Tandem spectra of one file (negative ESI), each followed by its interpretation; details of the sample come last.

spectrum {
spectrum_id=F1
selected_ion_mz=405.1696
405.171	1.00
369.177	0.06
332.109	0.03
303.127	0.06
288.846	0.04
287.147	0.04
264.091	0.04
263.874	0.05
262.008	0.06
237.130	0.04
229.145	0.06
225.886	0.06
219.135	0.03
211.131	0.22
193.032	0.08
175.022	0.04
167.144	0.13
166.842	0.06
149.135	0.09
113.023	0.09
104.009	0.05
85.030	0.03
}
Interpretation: Formula: undetermined. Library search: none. Elutes at 5.0 min. Energy setting: 15.

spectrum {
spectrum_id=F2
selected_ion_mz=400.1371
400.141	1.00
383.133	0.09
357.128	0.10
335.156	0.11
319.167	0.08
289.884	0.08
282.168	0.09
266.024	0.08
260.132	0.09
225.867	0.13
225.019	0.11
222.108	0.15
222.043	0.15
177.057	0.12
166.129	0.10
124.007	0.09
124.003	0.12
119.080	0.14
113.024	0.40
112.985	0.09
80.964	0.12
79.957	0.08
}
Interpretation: Tentative formulas, best first: C18H27NO5PS- (score 0.18, explains 76%). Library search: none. Elutes at 5.6 min. Energy setting: 15.

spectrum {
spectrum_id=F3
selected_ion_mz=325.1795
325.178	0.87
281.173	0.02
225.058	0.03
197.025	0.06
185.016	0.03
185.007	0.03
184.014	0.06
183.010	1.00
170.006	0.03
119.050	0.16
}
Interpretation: Likely iron adduct ion: FeC12H33N2O4-. (p = 0.54). Elutes at 7.6 min. Energy setting: 15.

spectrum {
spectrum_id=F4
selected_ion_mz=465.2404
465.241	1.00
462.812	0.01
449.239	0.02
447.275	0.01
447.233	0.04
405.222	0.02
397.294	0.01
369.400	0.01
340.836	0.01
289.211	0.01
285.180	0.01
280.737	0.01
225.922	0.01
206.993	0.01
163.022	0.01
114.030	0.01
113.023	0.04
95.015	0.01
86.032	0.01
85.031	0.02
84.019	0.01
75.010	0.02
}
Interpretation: Neutral losses: H2O to 447.233, C2H4O2 to 405.222, C6H8O6 to 289.211, C6H12O6 to 285.180. Formula: undetermined. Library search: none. Elutes at 7.4 min. Energy setting: 15.

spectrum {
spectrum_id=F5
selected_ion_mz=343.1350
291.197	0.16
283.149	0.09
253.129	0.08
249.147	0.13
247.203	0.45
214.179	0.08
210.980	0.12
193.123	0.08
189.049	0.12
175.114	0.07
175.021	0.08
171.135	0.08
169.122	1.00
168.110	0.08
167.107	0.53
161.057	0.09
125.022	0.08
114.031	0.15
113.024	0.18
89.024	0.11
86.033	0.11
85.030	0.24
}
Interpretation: Formula: undetermined. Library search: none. Elutes at 6.8 min. Energy setting: 15.

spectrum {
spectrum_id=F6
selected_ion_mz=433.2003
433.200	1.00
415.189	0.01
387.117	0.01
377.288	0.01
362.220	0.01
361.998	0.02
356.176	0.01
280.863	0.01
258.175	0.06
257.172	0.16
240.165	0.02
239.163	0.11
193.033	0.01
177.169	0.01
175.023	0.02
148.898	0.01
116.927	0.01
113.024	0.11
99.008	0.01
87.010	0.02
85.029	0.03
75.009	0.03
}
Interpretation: Formula: undetermined. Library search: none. Elutes at 6.6 min. Energy setting: 15.

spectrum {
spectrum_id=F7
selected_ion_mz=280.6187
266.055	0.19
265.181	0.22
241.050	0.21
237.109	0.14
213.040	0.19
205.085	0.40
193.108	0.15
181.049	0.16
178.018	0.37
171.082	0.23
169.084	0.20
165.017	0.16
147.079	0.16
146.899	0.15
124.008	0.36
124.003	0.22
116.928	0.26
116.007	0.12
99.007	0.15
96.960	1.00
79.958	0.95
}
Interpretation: Reads as multiply charged ion. Another ion of the same compound would help confirm this. (p = 0.90). Elutes at 6.7 min. Energy setting: 15.

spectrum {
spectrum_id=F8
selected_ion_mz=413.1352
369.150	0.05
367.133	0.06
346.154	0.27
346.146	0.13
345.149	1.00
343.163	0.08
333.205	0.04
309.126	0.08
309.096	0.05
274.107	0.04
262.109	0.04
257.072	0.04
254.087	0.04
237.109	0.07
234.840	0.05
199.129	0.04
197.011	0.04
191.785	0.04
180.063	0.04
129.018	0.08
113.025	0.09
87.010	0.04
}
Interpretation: Tentative formulas, best first: C18H25N2O7S- (score 0.09, explains 87%). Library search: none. Elutes at 5.2 min. Energy setting: 15.

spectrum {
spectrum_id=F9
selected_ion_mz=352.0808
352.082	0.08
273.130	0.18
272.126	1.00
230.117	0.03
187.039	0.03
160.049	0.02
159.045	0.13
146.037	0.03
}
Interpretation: Neutral losses: SO3 to 272.126. Tentative formulas, best first: C11H18N3O8S- (score 0.23, explains 76%). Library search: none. Elutes at 6.7 min. Energy setting: 15.

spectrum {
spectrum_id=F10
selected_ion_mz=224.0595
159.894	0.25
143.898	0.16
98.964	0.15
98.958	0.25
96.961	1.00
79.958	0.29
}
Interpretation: Reads as multiply charged ion. Another ion of the same compound would help confirm this. (p = 0.90). Elutes at 7.2 min. Energy setting: 15.

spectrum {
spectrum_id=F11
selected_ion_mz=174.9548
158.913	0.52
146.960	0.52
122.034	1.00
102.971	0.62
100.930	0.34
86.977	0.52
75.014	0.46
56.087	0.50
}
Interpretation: Reads as inorganic or metal-containing ion. A better scan would help confirm this. (p = 0.78). Elutes at 5.3 min. Energy setting: 15.

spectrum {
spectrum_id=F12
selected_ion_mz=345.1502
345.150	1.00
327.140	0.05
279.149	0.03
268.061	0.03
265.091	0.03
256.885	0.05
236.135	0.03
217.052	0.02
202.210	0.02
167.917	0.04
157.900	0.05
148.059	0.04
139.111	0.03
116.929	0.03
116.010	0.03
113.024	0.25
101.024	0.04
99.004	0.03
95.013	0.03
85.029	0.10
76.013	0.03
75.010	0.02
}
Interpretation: Neutral losses: H2O to 327.140. Formula: undetermined. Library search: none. Elutes at 5.2 min. Energy setting: 15.

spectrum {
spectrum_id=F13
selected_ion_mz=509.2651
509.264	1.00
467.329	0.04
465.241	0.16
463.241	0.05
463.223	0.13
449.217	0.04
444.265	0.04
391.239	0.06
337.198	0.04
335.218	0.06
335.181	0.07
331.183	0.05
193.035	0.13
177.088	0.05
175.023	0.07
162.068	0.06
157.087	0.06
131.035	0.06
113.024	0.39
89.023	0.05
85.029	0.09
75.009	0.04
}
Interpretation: Neutral losses: C2H6O to 463.223. Formula: undetermined. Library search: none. Elutes at 6.9 min. Energy setting: 15.

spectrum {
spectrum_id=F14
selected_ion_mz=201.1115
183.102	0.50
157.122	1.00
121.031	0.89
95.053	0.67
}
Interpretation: The ion is C10H17O4-. A better scan would help confirm this. Elutes at 6.3 min. Energy setting: 15.

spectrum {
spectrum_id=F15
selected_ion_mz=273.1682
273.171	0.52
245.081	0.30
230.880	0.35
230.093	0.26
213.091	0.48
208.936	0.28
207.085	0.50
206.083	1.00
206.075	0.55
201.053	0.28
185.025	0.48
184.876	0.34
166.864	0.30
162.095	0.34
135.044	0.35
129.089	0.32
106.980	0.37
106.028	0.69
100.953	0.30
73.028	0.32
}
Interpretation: The ion is C14H25O5-. A better scan would help confirm this. Much of the strong signal is not assigned to this ion. Elutes at 5.5 min. Energy setting: 15.

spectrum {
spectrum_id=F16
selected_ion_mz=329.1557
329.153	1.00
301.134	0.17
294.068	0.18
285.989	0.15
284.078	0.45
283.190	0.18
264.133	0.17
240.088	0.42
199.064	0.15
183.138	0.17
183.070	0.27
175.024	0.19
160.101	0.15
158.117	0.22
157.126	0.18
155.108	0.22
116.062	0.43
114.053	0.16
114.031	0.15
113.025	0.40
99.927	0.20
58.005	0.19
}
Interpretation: Formula: undetermined. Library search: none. Elutes at 6.5 min. Energy setting: 15.

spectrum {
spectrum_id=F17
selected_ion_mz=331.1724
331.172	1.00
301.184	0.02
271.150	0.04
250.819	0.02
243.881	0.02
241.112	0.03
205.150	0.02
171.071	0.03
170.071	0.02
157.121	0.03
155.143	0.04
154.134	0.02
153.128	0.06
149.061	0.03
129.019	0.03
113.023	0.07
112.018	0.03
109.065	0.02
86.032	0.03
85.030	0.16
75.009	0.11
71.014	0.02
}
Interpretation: Neutral losses: C2H4O2 to 271.150. Formula: undetermined. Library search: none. Elutes at 6.7 min. Energy setting: 15.

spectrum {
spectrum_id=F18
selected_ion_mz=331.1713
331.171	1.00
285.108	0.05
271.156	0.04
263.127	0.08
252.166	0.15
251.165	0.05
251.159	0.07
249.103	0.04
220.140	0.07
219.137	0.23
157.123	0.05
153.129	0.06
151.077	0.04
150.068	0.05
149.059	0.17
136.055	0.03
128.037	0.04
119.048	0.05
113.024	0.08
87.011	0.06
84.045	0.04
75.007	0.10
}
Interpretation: Formula: undetermined. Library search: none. Elutes at 6.9 min. Energy setting: 15.

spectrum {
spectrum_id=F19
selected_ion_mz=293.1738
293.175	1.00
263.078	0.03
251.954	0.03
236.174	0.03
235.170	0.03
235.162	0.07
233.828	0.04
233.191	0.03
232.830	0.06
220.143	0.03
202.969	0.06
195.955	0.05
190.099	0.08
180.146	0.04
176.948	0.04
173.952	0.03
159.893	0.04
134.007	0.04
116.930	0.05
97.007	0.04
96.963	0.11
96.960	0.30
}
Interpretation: Best ion formula, uncertain: C17H25O4-. A better scan would help confirm this. Elutes at 7.7 min. Energy setting: 15.

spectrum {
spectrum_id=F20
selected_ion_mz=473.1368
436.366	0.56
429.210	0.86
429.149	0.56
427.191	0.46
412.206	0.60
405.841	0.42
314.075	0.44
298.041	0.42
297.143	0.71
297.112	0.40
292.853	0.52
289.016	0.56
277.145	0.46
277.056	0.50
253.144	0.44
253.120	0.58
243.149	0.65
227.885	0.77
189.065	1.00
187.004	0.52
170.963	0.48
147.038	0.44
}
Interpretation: Neutral losses: CO2 to 429.149. Formula: undetermined. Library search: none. Elutes at 5.7 min. Energy setting: 15.

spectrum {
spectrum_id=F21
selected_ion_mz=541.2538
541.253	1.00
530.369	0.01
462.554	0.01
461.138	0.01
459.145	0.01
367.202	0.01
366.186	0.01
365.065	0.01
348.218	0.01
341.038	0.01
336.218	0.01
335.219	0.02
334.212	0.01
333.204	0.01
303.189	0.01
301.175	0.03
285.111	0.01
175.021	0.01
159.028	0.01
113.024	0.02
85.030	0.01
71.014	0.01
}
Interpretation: Formula: undetermined. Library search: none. Elutes at 6.4 min. Energy setting: 15.

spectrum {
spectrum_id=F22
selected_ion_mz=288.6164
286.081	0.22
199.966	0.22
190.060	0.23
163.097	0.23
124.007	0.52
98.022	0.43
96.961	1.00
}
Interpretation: Reads as multiply charged ion. Another ion of the same compound would help confirm this. (p = 0.90). Elutes at 7.8 min. Energy setting: 15.

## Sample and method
MS platform: Waters SYNAPT G2-S
